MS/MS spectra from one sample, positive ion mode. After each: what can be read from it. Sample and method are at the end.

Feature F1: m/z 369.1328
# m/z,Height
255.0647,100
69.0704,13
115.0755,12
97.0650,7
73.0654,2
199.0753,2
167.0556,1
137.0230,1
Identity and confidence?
C21H21O6+; most likely C21H20O6 as [M+H]+. No structure assigned. Retention time: 3.7 min.

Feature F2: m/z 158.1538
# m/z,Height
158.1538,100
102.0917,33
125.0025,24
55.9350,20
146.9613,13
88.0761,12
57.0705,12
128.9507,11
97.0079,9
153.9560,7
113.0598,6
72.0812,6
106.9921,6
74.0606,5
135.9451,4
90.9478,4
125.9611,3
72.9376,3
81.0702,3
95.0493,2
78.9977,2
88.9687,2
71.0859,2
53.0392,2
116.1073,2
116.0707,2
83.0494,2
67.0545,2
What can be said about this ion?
C9H20NO+; most likely C9H19NO as [M+H]+. No structure assigned. Retention time: 3.7 min.

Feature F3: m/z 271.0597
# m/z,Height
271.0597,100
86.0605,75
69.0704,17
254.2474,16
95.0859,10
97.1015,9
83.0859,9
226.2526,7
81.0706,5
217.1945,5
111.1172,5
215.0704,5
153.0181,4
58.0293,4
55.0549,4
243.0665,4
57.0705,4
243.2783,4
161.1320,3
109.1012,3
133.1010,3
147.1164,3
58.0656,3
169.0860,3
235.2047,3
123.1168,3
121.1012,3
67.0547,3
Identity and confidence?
Composition C15H11O5+; not identified further. This scan alone may not settle the call. Retention time: 3.7 min.

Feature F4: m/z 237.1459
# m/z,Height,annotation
237.1459,100,C12H22NaO3+ (precursor)
95.0858,97,C7H11+
81.0703,83,C6H9+
67.0548,37,C5H7+
109.1013,37,C8H13+
93.0703,18,C7H9+
121.1013,18,C9H13+
161.1322,17,C12H17+ (loss of H5NaO3)
201.1638,14,
135.1167,14,C10H15+
79.0547,14,C6H7+
107.0857,13,C8H11+
83.0859,12,C6H11+
111.0806,11,C7H11O+
145.1011,10,C11H13+ (loss of CH9NaO3)
69.0705,10,C5H9+
219.1741,9,
133.1012,9,C10H13+
97.1015,9,C7H13+
119.0856,8,C9H11+
55.0549,8,C4H7+
97.0650,8,C6H9O+
57.0704,8,C4H9+
123.1169,7,C9H15+
71.0498,7,C4H7O+
159.1168,7,C12H15+ (loss of H7NaO3)
177.1635,6,
105.0701,6,C8H9+
What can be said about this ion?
C12H22NaO3+; most likely C12H22O3 as [M+Na]+. No structure assigned. Retention time: 3.8 min.

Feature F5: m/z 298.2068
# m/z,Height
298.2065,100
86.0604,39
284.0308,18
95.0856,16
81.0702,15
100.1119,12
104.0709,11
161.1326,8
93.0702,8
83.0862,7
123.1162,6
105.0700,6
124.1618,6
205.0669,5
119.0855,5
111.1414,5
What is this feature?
Fragments with one fitting formula: 95.0856 C7H11+, 93.0702 C7H9+, 86.0604 C4H8NO+, 81.0702 C6H9+. Retention time: 3.8 min.

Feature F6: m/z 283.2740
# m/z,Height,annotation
254.2474,100,
198.2213,71,C13H28N+ (loss of C4H7NO)
58.0657,59,C3H8N+
100.0759,57,C5H10NO+
283.2740,48,C17H35N2O+ (precursor)
212.2371,29,C14H30N+ (loss of C3H5NO)
72.0450,25,C3H6NO+
224.2371,13,C15H30N+ (loss of C2H5NO)
86.0603,12,C4H8NO+
268.9737,7,
81.0702,6,C6H9+
95.0858,6,C7H11+
255.2791,5,C16H35N2+ (loss of CO)
109.1010,4,C8H13+
72.0812,4,
57.0705,4,
222.1596,3,
67.0547,3,
69.0702,3,
107.0852,3,
83.0859,2,
253.2639,2,
198.2001,2,
97.1013,2,
85.1015,2,
226.2168,2,
70.0654,2,
55.0547,2,
Which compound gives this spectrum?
Best ion formula, uncertain: C17H35N2O+. Retention time: 3.9 min.
Structure candidates for C17H34N2O [M+H]+, most likely first: 1-dodecyl-1,4-diazepan-2-one, CCCCCCCCCCCCN1CCCNCC1=O (0.16) | something else (0.84)

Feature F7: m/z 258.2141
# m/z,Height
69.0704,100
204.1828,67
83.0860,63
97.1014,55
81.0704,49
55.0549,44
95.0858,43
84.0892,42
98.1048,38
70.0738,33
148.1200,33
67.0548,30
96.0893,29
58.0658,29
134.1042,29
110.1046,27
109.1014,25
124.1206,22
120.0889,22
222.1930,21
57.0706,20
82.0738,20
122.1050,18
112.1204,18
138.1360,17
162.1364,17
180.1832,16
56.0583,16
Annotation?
Neutral losses: 2 H2O to 222.1930, 3 H2O to 204.1828. Retention time: 3.9 min.

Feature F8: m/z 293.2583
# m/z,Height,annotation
293.2581,100,C18H33N2O+ (precursor)
125.0709,53,C6H9N2O+
57.0705,16,C4H9+
71.0861,8,C5H11+
85.1016,3,C6H13+
96.0685,2,
What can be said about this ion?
Best ion formula, uncertain: C18H33N2O+. Retention time: 3.9 min.

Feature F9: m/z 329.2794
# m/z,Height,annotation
144.0654,100,C6H10NO3+
329.2795,37,C18H37N2O3+ (precursor)
116.0344,27,C4H6NO3+
144.1012,8,
312.2900,6,
312.2523,6,
58.0658,5,C3H8N+
88.0397,3,
84.0449,3,
116.0706,3,
254.2477,3,
102.0553,2,
240.2689,2,
269.2585,2,
226.2529,2,
101.0711,2,
70.0656,1,
84.0812,1,
254.2820,1,
56.0501,1,
299.0541,1,
212.2366,1,
71.0860,1,
Best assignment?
Tentatively CCCCCCCCCCCCCNC(CCC(N)=O)C(=O)O or a related isomer (C18H36N2O3, [M+H]+). Retention time: 3.9 min.
Structure candidates for C18H36N2O3 [M+H]+, most likely first: CCCCCCCCCCCCCNC(CCC(N)=O)C(=O)O (0.29) | CCCCCCCCCCCCCCNC(CC(N)=O)C(=O)O (0.25) | something else (0.46)

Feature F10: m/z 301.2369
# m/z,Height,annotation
95.0859,100,C7H11+
81.0704,76,C6H9+
109.1014,43,C8H13+
123.1167,42,C9H15+
67.0548,40,C5H7+
265.2156,29,
135.1165,22,C10H15+
113.0961,19,C7H13O+
116.0707,18,
121.1014,17,C9H13+
69.0704,15,C5H9+
149.1320,15,C11H17+
83.0857,14,C6H11+
93.0701,13,C7H9+
181.1219,13,
229.1945,12,
107.0856,12,C8H11+
161.1321,11,C12H17+
219.8936,11,
71.0496,11,C4H7O+
74.0968,10,
163.1116,10,C11H15O+
55.0548,9,C4H7+
137.1320,9,C10H17+
145.1010,9,C11H13+
247.2043,8,
97.1013,7,C7H13+
177.1265,7,
Identity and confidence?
C17H33O4+; most likely C17H32O4 as [M+H]+. No structure assigned. Retention time: 3.9 min.

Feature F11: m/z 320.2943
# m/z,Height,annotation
320.2942,100,C21H38NO+ (precursor)
91.0546,74,C7H7+
58.0658,73,C3H8N+
72.0813,10,C4H10N+
212.2371,6,C14H30N+
74.0970,6,C4H12N+
228.2319,4,C14H30NO+ (loss of C7H8)
57.0705,1,
69.0704,1,
80.0709,1,
184.1778,1,
83.0860,1,
185.1806,1,
What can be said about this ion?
C21H38NO+; most likely C21H38NO as [M]+. No structure assigned. Class: Benzene and substituted derivatives. Retention time: 4.0 min.
Structure candidates for C21H38NO [M]+, most likely first: benzyl-(2-hydroxydodecyl)-dimethylazanium, CCCCCCCCCCC(O)C[N+](C)(C)Cc1ccccc1 (0.30) | benzyl-(3-hydroxydodecyl)-dimethylazanium, CCCCCCCCCC(O)CC[N+](C)(C)Cc1ccccc1 (0.06) | something else (0.64)

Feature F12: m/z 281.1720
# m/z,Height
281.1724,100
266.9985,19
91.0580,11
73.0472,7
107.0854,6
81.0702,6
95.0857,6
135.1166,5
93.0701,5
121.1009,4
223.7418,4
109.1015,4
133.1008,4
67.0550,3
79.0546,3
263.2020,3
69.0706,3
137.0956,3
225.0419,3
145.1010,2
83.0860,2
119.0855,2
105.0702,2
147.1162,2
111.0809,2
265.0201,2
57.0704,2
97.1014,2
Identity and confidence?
Likely siloxane background ion. Retention time: 4.0 min.

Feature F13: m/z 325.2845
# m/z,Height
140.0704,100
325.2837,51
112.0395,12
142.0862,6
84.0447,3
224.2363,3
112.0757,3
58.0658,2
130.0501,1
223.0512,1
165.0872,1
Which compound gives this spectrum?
Formula candidates: C19H37N2O2+ (75% of fragment height). Assuming C19H37N2O2+: peaks explained: 142.0862 C7H12NO2+, 140.0704 C7H10NO2+, 112.0395 C5H6NO2+. Retention time: 4.0 min.

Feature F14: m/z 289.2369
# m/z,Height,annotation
69.0704,100,C5H9+
83.0859,61,C6H11+
97.1015,56,C7H13+
95.0859,50,C7H11+
81.0704,41,C6H9+
217.1949,37,C16H25+ (loss of H8O4)
57.0705,37,C4H9+
55.0549,35,C4H7+
161.1322,28,
111.1169,28,C8H15+
109.1013,25,C8H13+
133.1010,24,C10H13+
147.1164,22,C11H15+
67.0547,21,C5H7+
123.1169,18,C9H15+
235.2062,17,C16H27O+ (loss of 3 H2O)
121.1013,17,C9H13+
119.0856,17,C9H11+
107.0856,17,C8H11+
71.0859,16,C5H11+
135.1167,16,C10H15+
93.0701,14,C7H9+
165.1270,11,
105.0699,10,C8H9+
139.1115,10,C9H15O+
137.1324,10,C10H17+
97.0649,9,C6H9O+
85.1014,9,C6H13+
What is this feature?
C16H33O4+; most likely C16H32O4 as [M+H]+. No structure assigned. Class: Fatty Acyls. Retention time: 4.0 min.
Structure candidates for C16H32O4 [M+H]+, most likely first: 10,16-dihydroxyhexadecanoic acid, O=C(O)CCCCCCCCC(O)CCCCCCO (0.13) | 9,16-dihydroxy-palmitic acid, O=C(O)CCCCCCCC(O)CCCCCCCO (0.05) | 11,16-dihydroxyhexadecanoic acid, O=C(O)CCCCCCCCCC(O)CCCCCO (0.03) | something else (0.79)

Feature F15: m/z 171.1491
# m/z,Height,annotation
89.0714,100,C3H9N2O+ (loss of C6H10)
171.1491,95,C9H19N2O+ (precursor)
72.0450,90,C3H6NO+ (loss of C6H13N)
69.0705,73,C5H9+
83.0860,59,C6H11+ (loss of C3H8N2O)
55.0549,53,C4H7+
135.1168,27,
97.1016,24,C7H13+ (loss of C2H6N2O)
107.0859,21,C8H11+ (loss of CH8N2O)
97.0652,18,C6H9O+ (loss of C3H10N2)
81.0704,17,C6H9+ (loss of C3H10N2O)
93.0703,15,C7H9+ (loss of C2H10N2O)
95.0860,14,C7H11+ (loss of C2H8N2O)
153.1273,13,
57.0706,10,C4H9+
79.0547,10,C6H7+ (loss of C3H12N2O)
67.0549,9,C5H7+
111.1169,9,C8H15+ (loss of CH4N2O)
109.1013,8,C8H13+ (loss of CH6N2O)
111.0806,5,C7H11O+ (loss of C2H8N2)
71.0496,5,C4H7O+
125.0962,5,C8H13O+ (loss of CH6N2)
71.0860,5,C5H11+
57.0340,5,C3H5O+
83.0496,4,C5H7O+ (loss of C4H12N2)
55.0184,4,
69.0340,4,
85.0652,3,
Which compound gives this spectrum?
Tentatively 3-Cyclohexyl-1,1-dimethylurea, CN(C)C(=O)NC1CCCCC1 or a related isomer (C9H18N2O, [M+H]+). Retention time: 4.1 min.
Structure candidates for C9H18N2O [M+H]+, most likely first: 3-Cyclohexyl-1,1-dimethylurea, CN(C)C(=O)NC1CCCCC1 (0.33) | something else (0.67)

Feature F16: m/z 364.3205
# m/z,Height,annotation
135.1042,100,C9H13N+•
134.0964,70,C9H12N+
304.2631,59,
318.2786,49,
58.0658,38,C3H8N+
91.0547,35,C7H7+
226.2530,34,C15H32N+
364.3233,27,C23H42NO2+ (precursor)
254.2480,21,C16H32NO+
290.2469,19,
212.2367,18,
184.2057,16,C12H26N+
170.1901,13,C11H24N+
260.2370,13,C18H30N+
198.2209,10,
114.1280,9,C7H16N+
240.2323,8,C15H30NO+
332.2950,7,C22H38NO+ (loss of CH4O)
204.1745,7,C14H22N+
212.2007,7,C13H26NO+
246.2211,6,
226.2160,6,
346.3101,5,
256.2632,5,C16H34NO+
72.0450,5,C3H6NO+
218.1912,5,C15H24N+
232.2077,5,
274.2519,4,
Which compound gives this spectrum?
C23H42NO2+; most likely C23H42NO2 as [M]+. No structure assigned. Retention time: 4.1 min.
Structure candidates for C23H42NO2 [M]+, most likely first: C[N+](C)(CCCCCCCCCCCCC(O)CO)Cc1ccccc1 (in silico) (0.08) | benzoxonium chloride, CCCCCCCCCCCC[N+](CCO)(CCO)Cc1ccccc1 (0.07) | something else (0.85)

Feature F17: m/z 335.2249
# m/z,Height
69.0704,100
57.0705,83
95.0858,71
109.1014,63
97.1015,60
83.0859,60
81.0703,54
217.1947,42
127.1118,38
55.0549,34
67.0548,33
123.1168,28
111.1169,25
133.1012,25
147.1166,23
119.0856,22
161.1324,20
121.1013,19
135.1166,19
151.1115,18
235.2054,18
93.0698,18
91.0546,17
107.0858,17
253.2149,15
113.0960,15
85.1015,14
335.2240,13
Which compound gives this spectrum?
Fragments with one fitting formula: 161.1324 C12H17+, 133.1012 C10H13+, 127.1118 C8H15O+, 123.1168 C9H15+, 121.1013 C9H13+, 119.0856 C9H11+, 113.0960 C7H13O+, 111.1169 C8H15+, 109.1014 C8H13+, 107.0858 C8H11+, 97.1015 C7H13+, 95.0858 C7H11+, 93.0698 C7H9+, 91.0546 C7H7+, 85.1015 C6H13+, 83.0859 C6H11+, 81.0703 C6H9+, 69.0704 C5H9+, 67.0548 C5H7+. Retention time: 4.1 min.

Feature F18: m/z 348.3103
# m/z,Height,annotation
91.0546,100,C7H7+
74.0969,85,
256.2631,38,C16H34NO+ (loss of C3H8O3)
58.0658,29,
240.2684,14,C16H34N+
57.0705,12,C4H9+
254.2467,10,
141.1269,4,
71.0859,3,
69.0703,3,
163.0864,3,
81.0703,3,
83.0858,3,
84.0811,2,
72.0449,2,
211.2060,2,
226.2532,2,
256.2318,2,
238.2521,2,
136.1118,2,
97.1015,2,
65.0389,1,
Best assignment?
Best ion formula, uncertain: C19H42NO4+. The call may need more than this one scan. Retention time: 4.1 min.

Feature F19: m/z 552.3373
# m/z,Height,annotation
144.0655,100,C6H10NO3+
126.0550,76,C6H8NO2+
96.0447,43,C5H6NO+
306.2422,24,
84.0449,19,C4H6NO+
354.2638,13,C20H36NO4+
294.2424,5,
372.2732,5,
98.0601,4,C5H8NO+
99.0437,4,
109.0286,3,
95.0857,3,
81.0702,3,
336.2538,3,
57.0703,3,
71.0859,3,
81.0337,2,
127.0387,2,
97.0282,2,
69.0703,2,
224.7602,2,
71.0498,1,
85.1014,1,
112.0819,1,
74.0967,1,
507.1364,1,
195.0593,1,
63.9838,1,
What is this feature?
C26H50NO11+; most likely C26H49NO11 as [M+H]+. No structure assigned. Class: Organooxygen compounds. Retention time: 4.2 min.
Structure candidates for C26H49NO11 [M+H]+, most likely first: CCCCCCCCCCCCCC(=O)NC1C(OC2OC(CO)C(O)C(O)C2O)OC(CO)C(O)C1O (in silico) (0.06) | CCCCCCCCCCCCCC(=O)NC1C(O)OC(CO)C(OC2OC(CO)C(O)C(O)C2O)C1O (in silico) (0.04) | something else (0.90)

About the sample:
Source: Streptomyces sp.
MS platform: Q Exactive HF
Dataset: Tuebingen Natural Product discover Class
